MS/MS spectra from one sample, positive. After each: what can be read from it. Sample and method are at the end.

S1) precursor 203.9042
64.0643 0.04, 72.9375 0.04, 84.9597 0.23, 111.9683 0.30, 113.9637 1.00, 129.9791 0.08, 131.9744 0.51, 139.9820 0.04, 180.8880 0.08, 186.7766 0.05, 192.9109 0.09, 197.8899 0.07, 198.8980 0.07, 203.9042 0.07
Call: Reads as inorganic or metal-containing ion. Confidence 0.80. Observed at 726 s.

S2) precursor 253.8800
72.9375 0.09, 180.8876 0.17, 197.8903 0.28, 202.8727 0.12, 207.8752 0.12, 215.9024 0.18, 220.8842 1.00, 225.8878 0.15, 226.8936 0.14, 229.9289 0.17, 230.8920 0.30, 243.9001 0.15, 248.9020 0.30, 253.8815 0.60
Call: Reads as inorganic or metal-containing ion. Confidence 0.80. Observed at 731 s.

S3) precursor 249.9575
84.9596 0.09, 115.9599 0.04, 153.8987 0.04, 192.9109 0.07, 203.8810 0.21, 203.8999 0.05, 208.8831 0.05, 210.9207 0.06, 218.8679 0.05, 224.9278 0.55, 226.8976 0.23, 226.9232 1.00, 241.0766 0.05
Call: Reads as inorganic or metal-containing ion. Confidence 0.80. Observed at 717 s.

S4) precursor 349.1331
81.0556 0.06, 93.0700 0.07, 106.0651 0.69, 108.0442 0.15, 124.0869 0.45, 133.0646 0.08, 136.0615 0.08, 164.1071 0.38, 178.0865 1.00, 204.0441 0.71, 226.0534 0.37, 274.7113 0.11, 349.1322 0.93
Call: [M+H]+ of C16H20N4O3S; a weak lead is Cc1cc(C)nc(NS(=O)(=O)c2ccc(NC(=O)C(C)C)cc2)n1 or something close to it. Likely class: Benzene and substituted derivatives. Confidence 0.51. Observed at 209 s.
Peaks:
- 349.1322 = C16H21N4O3S+ (precursor)
- 226.0534 = C10H12NO3S+
- 178.0865 = C10H12NO2+
- 164.1071 = C10H14NO+
- 133.0646 = C9H9O+
- 124.0869 = C6H10N3+
- 108.0442 = C6H6NO+
- 106.0651 = C7H8N+
- 93.0700 = C7H9+

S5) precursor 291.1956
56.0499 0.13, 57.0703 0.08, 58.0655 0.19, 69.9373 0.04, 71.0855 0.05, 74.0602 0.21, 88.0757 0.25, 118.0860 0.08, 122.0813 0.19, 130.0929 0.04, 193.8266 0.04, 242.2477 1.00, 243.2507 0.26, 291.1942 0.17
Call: Low-mass fragments fit 88.0757 C4H10NO+, 74.0602 C3H8NO+, 58.0655 C3H8N+, 57.0703 C4H9+, 56.0499 C3H6N+. Observed at 307 s.

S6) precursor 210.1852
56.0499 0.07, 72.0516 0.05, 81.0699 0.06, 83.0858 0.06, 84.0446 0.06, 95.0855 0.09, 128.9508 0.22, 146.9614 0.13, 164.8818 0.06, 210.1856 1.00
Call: Tentative composition C13H24NO+. Observed at 220 s.

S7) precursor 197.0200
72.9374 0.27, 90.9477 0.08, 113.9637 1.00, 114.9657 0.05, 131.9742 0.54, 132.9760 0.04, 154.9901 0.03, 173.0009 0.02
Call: Reads as inorganic or metal-containing ion. Confidence 0.80. Observed at 439 s.

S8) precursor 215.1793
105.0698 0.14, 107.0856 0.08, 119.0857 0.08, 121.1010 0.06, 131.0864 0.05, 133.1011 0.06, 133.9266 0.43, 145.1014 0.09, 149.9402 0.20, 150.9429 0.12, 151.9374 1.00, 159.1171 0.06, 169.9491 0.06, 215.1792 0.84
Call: Tentative composition C16H23+. This spectrum alone may not be enough to confirm it. Some main peaks are unassigned, so the spectrum may be mixed. Observed at 345 s.

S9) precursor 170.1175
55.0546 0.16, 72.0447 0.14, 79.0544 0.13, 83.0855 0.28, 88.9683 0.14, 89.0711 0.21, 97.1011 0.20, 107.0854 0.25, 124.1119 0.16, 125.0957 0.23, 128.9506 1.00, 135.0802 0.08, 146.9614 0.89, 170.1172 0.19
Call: Composition C9H16NO2+; not identified further. Observed at 153 s.

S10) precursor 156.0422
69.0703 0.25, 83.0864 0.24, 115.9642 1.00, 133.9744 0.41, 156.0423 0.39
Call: Reads as inorganic or metal-containing ion. This scan alone may not settle the call. Confidence 0.76. Observed at 630 s.

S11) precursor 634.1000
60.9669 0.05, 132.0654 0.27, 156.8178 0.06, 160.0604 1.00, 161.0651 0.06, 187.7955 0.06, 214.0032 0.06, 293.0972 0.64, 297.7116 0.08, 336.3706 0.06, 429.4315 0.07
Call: Low-mass fragments fit 160.0604 C6H10NO4+, 132.0654 C5H10NO3+. Observed at 34 s.

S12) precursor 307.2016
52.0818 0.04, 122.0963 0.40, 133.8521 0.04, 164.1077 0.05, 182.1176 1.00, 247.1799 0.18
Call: Tentative composition C17H27N2O3+. Confidence 0.51. Observed at 246 s.
Peaks:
- 247.1799 = C15H23N2O+ (C2H4O2 lost)
- 182.1176 = C10H16NO2+
- 164.1077 = C10H14NO+
- 122.0963 = C8H12N+

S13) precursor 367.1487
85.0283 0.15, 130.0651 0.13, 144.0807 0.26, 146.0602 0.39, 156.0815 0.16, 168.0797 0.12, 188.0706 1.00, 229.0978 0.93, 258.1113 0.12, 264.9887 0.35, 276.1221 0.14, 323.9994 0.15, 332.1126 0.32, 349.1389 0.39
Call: [M+H]+ of C17H22N2O7; probably 1-beta-D-Glucopyranosyl-L-tryptophan, NC(Cc1cn(C2OC(CO)C(O)C(O)C2O)c2ccccc12)C(=O)O or a near isomer. Confidence 0.84. Observed at 46 s.
Peaks:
- 349.1389 = C17H21N2O6+ (H2O lost)
- 332.1126 = C17H18NO6+ (H2O + NH3 lost)
- 276.1221 = C15H18NO4+ (C2H5NO3 lost)
- 229.0978 = C13H13N2O2+
- 188.0706 = C11H10NO2+
- 156.0815 = C11H10N+
- 146.0602 = C9H8NO+
- 144.0807 = C10H10N+
- 130.0651 = C9H8N+
- 85.0283 = C4H5O2+
Candidates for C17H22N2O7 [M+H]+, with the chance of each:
- Tryptophan 2-C-mannoside, NC(Cc1c(C2OC(CO)C(O)C(O)C2O)[nH]c2ccccc12)C(=O)O: 30%
- 1-beta-D-Glucopyranosyl-L-tryptophan, NC(Cc1cn(C2OC(CO)C(O)C(O)C2O)c2ccccc12)C(=O)O: 22%
- O=C(O)C1Cc2c([nH]c3ccccc23)C(C(O)C(O)C(O)C(O)CO)N1: 3%
- something else: 45%

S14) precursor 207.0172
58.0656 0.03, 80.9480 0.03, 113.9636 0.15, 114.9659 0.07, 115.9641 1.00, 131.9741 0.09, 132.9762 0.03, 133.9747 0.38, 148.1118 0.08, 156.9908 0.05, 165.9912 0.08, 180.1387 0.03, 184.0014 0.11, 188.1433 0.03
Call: Reads as inorganic or metal-containing ion. Confidence 0.80. Observed at 531 s.

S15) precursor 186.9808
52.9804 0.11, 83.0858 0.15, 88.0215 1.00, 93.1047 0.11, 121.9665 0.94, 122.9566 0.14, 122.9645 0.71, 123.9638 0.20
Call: Mass differences fit CH2O2 + H2O to 122.9645. Observed at 502 s.

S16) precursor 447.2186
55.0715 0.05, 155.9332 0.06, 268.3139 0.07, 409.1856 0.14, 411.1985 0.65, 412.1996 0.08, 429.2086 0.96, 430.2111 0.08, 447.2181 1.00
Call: Mass differences fit H2O to 429.2086, 2 H2O to 411.1985. Ranked ion formulas (unconfirmed): C19H36NaO10+ (52% of fragment height); C25H35O5S+ (52% of fragment height). Observed at 307 s.

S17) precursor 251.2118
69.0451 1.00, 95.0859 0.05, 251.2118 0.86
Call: Likely formula C15H26N2O ([M+H]+, ion C15H27N2O+). Confidence 0.80. Observed at 266 s.
Peaks:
- 251.2118 = C15H27N2O+ (precursor)
- 95.0859 = C7H11+
- 69.0451 = C3H5N2+

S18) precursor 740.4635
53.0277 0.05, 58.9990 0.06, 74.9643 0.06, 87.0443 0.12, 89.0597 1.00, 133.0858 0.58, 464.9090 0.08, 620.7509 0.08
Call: Likely HO-PEG16-OH, OCCOCCOCCOCCOCCOCCOCCOCCOCCOCCOCCOCCOCCOCCOCCOCCO (C32H66O17, [M+NH4]+). Likely class: Organooxygen compounds. Confidence 0.82. Observed at 194 s.
Peaks:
- 133.0858 = C6H13O3+
- 89.0597 = C4H9O2+
- 87.0443 = C4H7O2+
Candidates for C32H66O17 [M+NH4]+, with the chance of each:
- HO-PEG16-OH, OCCOCCOCCOCCOCCOCCOCCOCCOCCOCCOCCOCCOCCOCCOCCOCCO: 82%
- something else: 18%

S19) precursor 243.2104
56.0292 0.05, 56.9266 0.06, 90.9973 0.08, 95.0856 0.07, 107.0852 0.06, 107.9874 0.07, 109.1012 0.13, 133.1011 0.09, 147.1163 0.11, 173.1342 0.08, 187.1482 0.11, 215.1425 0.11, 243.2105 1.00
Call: Tentative composition C18H27+. Confidence 0.75. Observed at 340 s.
Peaks:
- 243.2105 = C18H27+ (precursor)
- 187.1482 = C14H19+ (C4H8 lost)
- 147.1163 = C11H15+ (C7H12 lost)
- 133.1011 = C10H13+
- 109.1012 = C8H13+
- 107.0852 = C8H11+
- 95.0856 = C7H11+

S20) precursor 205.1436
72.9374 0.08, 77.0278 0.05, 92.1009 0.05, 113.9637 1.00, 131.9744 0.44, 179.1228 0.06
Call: Reads as inorganic or metal-containing ion. Confidence 0.80. Observed at 253 s.

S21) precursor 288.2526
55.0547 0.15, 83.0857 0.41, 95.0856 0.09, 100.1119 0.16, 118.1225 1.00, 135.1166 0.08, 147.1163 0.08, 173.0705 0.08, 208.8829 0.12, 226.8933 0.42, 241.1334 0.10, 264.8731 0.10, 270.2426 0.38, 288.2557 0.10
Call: Likely formula C16H33NO3 ([M+H]+, ion C16H34NO3+). Confidence 0.90. Observed at 306 s.
Peaks:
- 288.2557 = C16H34NO3+ (precursor)
- 270.2426 = C16H32NO2+ (H2O lost)
- 147.1163 = C11H15+
- 135.1166 = C10H15+
- 118.1225 = C6H16NO+
- 100.1119 = C6H14N+
- 95.0856 = C7H11+
- 83.0857 = C6H11+
- 55.0547 = C4H7+

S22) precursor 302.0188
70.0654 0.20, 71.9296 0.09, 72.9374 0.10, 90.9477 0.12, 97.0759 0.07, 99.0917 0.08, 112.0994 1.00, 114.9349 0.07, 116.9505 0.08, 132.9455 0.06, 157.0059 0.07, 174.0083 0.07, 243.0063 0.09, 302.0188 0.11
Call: Low-mass fragments fit 99.0917 C5H11N2+, 97.0759 C5H9N2+, 70.0654 C4H8N+. Possible markers: 70.0654 (proline immonium). Observed at 339 s.

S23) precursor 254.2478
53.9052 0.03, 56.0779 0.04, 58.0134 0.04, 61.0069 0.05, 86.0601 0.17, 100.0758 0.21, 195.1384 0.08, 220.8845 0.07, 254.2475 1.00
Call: Composition C16H32NO+; not identified further. This scan alone may not settle the call. Confidence 0.95. Observed at 311 s.
Peaks:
- 254.2475 = C16H32NO+ (precursor)
- 100.0758 = C5H10NO+
- 86.0601 = C4H8NO+

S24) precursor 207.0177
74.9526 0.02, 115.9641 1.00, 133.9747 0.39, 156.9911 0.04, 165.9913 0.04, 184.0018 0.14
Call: Reads as inorganic or metal-containing ion. This scan alone may not settle the call. Confidence 0.78. Observed at 611 s.

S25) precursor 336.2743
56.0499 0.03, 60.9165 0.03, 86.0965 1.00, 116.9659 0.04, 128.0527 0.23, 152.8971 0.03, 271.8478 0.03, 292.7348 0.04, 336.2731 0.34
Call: Low-mass fragments fit 86.0965 C5H12N+. Possible markers: 86.0965 (leucine or isoleucine immonium). Ranked ion formulas (unconfirmed): C17H38NO5+ (45% of fragment height). Observed at 176 s.

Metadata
Organism or sample type: Rattus norvegicus
Mass spectrometer: Q Exactive
Preparation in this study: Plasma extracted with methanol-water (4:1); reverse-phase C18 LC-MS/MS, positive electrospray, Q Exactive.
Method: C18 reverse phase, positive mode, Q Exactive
Latitude and longitude as deposited: 40.10 N, 102.50 W
Treatment: prebiotic diet
Strain: Sprague-Dawley
Material: blood plasma
Light cycle: normal light-dark
Extract: methanol-water (4:1)
Time: day 60
Title: ONR Primary - Rat - plasma
Accession: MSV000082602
